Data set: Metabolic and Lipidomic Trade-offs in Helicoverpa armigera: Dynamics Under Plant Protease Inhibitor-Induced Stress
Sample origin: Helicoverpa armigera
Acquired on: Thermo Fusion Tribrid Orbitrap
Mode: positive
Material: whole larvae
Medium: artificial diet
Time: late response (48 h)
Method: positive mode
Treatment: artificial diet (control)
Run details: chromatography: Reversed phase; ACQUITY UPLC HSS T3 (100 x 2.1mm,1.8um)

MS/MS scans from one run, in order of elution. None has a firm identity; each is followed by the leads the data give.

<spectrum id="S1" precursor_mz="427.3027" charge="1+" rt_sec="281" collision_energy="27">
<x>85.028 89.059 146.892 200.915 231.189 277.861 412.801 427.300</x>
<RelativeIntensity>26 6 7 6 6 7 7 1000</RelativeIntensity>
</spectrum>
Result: Tentative composition C22H44NaO6+.

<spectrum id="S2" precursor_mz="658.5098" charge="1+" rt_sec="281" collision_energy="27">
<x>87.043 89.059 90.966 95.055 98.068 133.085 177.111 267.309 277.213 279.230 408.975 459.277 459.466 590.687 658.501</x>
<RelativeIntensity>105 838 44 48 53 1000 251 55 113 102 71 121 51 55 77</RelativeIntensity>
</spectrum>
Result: Likely formula C33H68O11 ([M+NH4]+, ion C33H72NO11+). Likely class: Organooxygen compounds. Estimated probability 0.77.
Peak assignments: 87.043 C4H7O2+; 89.059 C4H9O2+; 133.085 C6H13O3+; 177.111 C8H17O4+; 277.213 C18H29O2+; 279.230 C18H31O2+; 459.277 C20H43O11+; 658.501 C33H72NO11+ (precursor)
Chance of each structure for C33H68O11 [M+NH4]+: C13-Alcohol-10-ethoxylate, CCCCCCCCCCCCCOCCOCCOCCOCCOCCOCCOCCOCCOCCOCCO: 0.23; CCCCCCCCCCCC(C)OCCOCCOCCOCCOCCOCCOCCOCCOCCOCCO: 0.20; CC(C)CCCCCCCCCCOCCOCCOCCOCCOCCOCCOCCOCCOCCOCCO: 0.05; other: 0.52

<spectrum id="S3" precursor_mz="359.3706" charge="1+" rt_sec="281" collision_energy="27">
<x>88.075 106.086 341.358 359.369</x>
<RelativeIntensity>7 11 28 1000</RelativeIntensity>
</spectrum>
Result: Ion formula C22H48NO2+; adduct and structure open. What was isolated is the M+1 isotope of that ion.

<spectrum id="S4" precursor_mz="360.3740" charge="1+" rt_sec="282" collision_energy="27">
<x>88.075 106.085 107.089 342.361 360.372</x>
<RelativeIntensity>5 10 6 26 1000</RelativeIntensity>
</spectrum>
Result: Tentative composition C22H48NO2+. What was isolated is the M+2 isotope of that ion.

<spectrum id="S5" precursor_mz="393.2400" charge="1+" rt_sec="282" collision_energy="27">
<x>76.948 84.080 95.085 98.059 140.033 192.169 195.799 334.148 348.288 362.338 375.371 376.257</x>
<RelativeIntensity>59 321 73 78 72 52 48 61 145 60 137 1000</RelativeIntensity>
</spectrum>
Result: By mass alone: 95.085 C7H11+, 84.080 C5H10N+. Possible markers: 84.080 (lysine or pipecolate immonium).

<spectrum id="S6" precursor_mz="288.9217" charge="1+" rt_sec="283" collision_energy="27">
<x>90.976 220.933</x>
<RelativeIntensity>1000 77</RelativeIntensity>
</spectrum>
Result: Reads as inorganic or metal-containing ion. Estimated probability 0.65.

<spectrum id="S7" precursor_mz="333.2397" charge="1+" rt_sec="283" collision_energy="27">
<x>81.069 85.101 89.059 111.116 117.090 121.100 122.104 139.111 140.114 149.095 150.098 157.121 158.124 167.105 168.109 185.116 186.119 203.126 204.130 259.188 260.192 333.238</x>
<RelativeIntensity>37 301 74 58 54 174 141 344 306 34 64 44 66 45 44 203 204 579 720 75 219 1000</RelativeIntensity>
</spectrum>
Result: Ion formula C19H34NaO3+; adduct and structure open. This ion alone may not settle the call. Some main peaks are unassigned, so the spectrum may be mixed.

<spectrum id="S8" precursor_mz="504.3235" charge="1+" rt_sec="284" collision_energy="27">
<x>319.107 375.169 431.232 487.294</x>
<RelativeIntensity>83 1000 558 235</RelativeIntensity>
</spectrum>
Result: Tentative composition C29H47NO4P+. Estimated probability 0.59.
Peak assignments: 319.107 C17H20O4P+; 375.169 C21H28O4P+; 431.232 C25H36O4P+; 487.294 C29H44O4P+
Chance of each structure for C29H43O4P [M+NH4]+: CC(C)(C)c1cc2c(c(C(C)(C)C)c1)OP(=O)(O)Oc1c(cc(C(C)(C)C)cc1C(C)(C)C)C2: 0.29; other: 0.71

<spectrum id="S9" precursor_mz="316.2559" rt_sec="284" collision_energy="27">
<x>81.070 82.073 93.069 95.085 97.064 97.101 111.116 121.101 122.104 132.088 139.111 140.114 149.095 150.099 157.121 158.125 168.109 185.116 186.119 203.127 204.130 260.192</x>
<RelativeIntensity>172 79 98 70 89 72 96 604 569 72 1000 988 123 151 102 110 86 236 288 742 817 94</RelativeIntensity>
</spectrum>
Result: Likely Dibutyl sebacate, CCCCOC(=O)CCCCCCCCC(=O)OCCCC (C18H34O4, [M+H]+). Likely class: Fatty Acyls. What was isolated is the M+1 isotope of that ion. Estimated probability 0.81.

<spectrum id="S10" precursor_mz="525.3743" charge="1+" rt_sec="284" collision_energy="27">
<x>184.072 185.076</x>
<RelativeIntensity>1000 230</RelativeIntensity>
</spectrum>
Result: Ion formula C26H55NO7P+; adduct and structure open. Likely class: Glycerophospholipids. What was isolated is the M+1 isotope of that ion. Estimated probability 0.98.

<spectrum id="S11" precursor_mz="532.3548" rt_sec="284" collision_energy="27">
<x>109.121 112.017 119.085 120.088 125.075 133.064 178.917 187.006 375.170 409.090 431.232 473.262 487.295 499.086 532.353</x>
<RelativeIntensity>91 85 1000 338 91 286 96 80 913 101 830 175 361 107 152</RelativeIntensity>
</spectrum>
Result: Tentative composition C31H48NO6+. What was isolated is the M+2 isotope of that ion.

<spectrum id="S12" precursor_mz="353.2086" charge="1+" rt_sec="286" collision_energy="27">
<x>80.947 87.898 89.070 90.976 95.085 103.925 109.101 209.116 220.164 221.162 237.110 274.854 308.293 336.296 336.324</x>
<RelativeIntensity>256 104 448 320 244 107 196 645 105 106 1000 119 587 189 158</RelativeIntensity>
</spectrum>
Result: Ion formula C18H34KO4+; adduct and structure open. This ion alone may not settle the call. Some main peaks are unassigned, so the spectrum may be mixed.

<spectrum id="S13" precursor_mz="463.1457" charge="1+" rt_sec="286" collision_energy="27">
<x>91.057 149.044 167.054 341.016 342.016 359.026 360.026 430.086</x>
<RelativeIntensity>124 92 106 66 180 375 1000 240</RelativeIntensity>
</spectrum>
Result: Reads as siloxane background ion. Estimated probability 0.95.

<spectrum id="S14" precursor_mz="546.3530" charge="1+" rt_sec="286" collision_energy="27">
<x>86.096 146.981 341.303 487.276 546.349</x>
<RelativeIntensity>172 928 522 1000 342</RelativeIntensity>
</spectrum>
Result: Probably LPC 18:0, C26H54NO7P, as [M+Na]+. Estimated probability 0.74.
Peak assignments: 86.096 C5H12N+; 146.981 C2H5NaO4P+; 341.303 C21H41O3+; 487.276 C23H45NaO7P+; 546.349 C26H54NNaO7P+ (precursor)

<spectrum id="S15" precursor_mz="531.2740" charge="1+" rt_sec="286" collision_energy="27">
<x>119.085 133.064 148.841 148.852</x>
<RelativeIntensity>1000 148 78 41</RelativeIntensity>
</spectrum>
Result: Tentative formulas, best first: C33H39O6+ (score 0.77, explains 62%). If C33H39O6+: fragment formulas: 133.064 C9H9O+, 119.085 C9H11+.

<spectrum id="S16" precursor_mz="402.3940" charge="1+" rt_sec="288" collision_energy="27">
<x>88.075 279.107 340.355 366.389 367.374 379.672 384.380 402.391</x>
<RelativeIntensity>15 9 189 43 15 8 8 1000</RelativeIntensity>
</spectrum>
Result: Ion formula C24H52NO3+; adduct and structure open. This scan alone may not settle the call. Estimated probability 0.97.
Peak assignments: 88.075 C4H10NO+; 340.355 C22H46NO+; 402.391 C24H52NO3+ (precursor)

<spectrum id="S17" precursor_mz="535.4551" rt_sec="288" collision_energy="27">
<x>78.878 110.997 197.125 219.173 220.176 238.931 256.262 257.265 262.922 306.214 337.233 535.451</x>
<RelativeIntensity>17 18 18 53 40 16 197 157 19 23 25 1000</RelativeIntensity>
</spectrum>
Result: Tentative composition C33H60NO4+. Likely class: Fatty Acyls. What was isolated is the M+1 isotope of that ion. Estimated probability 0.84.

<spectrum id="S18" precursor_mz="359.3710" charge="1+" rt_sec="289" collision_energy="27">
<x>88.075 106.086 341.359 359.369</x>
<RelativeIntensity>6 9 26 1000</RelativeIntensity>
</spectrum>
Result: Ion formula C22H48NO2+; adduct and structure open. What was isolated is the M+1 isotope of that ion.

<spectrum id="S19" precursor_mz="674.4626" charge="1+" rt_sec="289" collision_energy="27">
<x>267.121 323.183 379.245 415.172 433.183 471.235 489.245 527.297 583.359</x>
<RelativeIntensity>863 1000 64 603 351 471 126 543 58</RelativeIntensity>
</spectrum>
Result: Likely CC(C)(C)c1cc(CCC(=O)OCC(CO)(CO)COC(=O)CCc2cc(C(C)(C)C)c(O)c(C(C)(C)C)c2)cc(C(C)(C)C)c1O (C39H60O8, [M+NH4]+). Likely class: Benzene and substituted derivatives. Estimated probability 0.76.
Peak assignments: 267.121 C14H19O5+; 323.183 C18H27O5+; 379.245 C22H35O5+; 433.183 C23H29O8+; 489.245 C27H37O8+
Chance of each structure for C39H60O8 [M+NH4]+: CC(C)(C)c1cc(CCC(=O)OCC(CO)(CO)COC(=O)CCc2cc(C(C)(C)C)c(O)c(C(C)(C)C)c2)cc(C(C)(C)C)c1O: 0.76; other: 0.24

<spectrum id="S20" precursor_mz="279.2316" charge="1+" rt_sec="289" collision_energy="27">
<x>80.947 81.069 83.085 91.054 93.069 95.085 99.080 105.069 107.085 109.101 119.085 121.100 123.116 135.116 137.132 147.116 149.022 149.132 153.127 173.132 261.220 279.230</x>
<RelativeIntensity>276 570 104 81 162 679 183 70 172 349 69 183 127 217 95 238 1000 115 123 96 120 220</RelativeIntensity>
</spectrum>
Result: Ion formula C18H31O2+; adduct and structure open. Likely class: Fatty Acyls. Estimated probability 1.00.
Peak assignments: 81.069 C6H9+; 83.085 C6H11+; 91.054 C7H7+; 93.069 C7H9+; 95.085 C7H11+; 99.080 C6H11O+; 105.069 C8H9+; 107.085 C8H11+; 109.101 C8H13+; 119.085 C9H11+; 121.100 C9H13+; 123.116 C9H15+; 135.116 C10H15+; 137.132 C10H17+; 147.116 C11H15+; 149.132 C11H17+; 153.127 C10H17O+; 261.220 C18H29O+; 279.230 C18H31O2+ (precursor)

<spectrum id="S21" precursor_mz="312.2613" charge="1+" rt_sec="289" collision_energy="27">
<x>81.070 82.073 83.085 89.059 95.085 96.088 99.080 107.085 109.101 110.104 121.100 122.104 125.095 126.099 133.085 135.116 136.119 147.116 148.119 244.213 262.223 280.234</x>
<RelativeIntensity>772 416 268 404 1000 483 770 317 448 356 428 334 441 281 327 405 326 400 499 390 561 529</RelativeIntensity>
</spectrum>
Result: Ion formula C19H35O3+; adduct and structure open. What was isolated is the M+1 isotope of that ion. Estimated probability 0.98.

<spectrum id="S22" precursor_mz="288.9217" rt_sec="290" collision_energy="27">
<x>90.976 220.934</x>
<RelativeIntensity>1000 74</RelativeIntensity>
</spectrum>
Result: Reads as inorganic or metal-containing ion. Estimated probability 0.65.
